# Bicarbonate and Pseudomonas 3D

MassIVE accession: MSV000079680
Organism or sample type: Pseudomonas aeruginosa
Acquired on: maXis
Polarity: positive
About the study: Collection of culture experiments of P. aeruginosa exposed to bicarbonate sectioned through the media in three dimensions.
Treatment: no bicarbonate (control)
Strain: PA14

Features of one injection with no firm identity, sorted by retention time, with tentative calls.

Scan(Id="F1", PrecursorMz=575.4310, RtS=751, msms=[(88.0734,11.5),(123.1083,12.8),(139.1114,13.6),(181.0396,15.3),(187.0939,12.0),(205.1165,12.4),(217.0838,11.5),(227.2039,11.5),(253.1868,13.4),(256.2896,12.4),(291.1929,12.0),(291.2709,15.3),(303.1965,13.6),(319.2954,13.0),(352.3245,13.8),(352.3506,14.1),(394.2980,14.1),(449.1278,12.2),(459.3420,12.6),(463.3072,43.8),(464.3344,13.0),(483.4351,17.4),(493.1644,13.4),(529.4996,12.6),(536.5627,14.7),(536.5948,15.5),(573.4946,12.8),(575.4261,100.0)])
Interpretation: Ion formula probably C33H60NaO6+. A better scan would help confirm this. Some main peaks are unassigned, so the spectrum may be mixed.

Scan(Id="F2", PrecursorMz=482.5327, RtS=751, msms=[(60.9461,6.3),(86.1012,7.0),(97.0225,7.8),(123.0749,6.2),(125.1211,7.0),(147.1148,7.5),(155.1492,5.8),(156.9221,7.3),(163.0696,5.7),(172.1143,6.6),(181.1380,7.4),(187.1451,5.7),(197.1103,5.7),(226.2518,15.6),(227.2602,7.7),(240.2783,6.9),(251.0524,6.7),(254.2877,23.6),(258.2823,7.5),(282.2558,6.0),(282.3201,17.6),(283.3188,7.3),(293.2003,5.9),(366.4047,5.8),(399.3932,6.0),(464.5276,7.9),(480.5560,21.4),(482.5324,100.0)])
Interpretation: Composition C32H68NO+; not identified further. A better scan would help confirm this.

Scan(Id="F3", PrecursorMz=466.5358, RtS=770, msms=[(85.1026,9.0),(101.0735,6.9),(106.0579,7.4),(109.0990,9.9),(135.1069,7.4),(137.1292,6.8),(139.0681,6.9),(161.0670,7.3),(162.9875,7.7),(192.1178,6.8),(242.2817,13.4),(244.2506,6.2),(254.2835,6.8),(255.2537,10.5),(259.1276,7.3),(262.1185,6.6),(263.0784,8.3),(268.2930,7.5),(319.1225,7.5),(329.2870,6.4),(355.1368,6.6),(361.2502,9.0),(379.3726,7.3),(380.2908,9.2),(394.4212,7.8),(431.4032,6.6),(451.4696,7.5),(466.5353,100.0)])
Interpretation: Ion formula probably C32H68N+.

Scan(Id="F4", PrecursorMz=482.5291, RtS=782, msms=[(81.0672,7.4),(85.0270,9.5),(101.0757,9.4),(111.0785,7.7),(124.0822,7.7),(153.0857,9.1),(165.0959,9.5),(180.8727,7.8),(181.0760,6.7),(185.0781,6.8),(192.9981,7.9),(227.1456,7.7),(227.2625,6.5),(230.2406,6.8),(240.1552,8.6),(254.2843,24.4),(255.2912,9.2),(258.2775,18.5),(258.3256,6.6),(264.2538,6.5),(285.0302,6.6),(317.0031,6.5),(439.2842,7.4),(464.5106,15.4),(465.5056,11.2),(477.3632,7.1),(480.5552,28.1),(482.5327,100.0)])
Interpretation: Composition C32H68NO+; not identified further. A better scan would help confirm this.

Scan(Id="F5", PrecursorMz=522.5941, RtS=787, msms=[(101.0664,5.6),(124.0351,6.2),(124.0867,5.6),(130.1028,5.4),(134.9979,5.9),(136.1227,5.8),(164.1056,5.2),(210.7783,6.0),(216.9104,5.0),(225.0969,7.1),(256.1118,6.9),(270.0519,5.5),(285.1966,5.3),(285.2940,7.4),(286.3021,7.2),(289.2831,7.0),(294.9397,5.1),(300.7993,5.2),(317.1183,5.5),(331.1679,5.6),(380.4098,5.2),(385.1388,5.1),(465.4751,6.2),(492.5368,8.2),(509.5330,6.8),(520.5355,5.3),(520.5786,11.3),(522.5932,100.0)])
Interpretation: Ion formula probably C36H76N+. A better scan would help confirm this.

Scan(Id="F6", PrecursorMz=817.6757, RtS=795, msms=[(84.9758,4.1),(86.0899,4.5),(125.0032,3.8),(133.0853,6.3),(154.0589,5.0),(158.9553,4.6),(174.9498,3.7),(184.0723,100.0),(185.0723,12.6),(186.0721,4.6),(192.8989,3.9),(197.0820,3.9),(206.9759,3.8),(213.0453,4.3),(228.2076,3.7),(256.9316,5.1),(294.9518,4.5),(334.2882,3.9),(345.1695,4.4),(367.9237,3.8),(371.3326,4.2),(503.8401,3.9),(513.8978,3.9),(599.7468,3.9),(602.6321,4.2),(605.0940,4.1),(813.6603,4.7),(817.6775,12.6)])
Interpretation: Tentatively the lipid PC O-38:2 (C46H90NO7P, [M+NH4]+). A better scan would help confirm this.
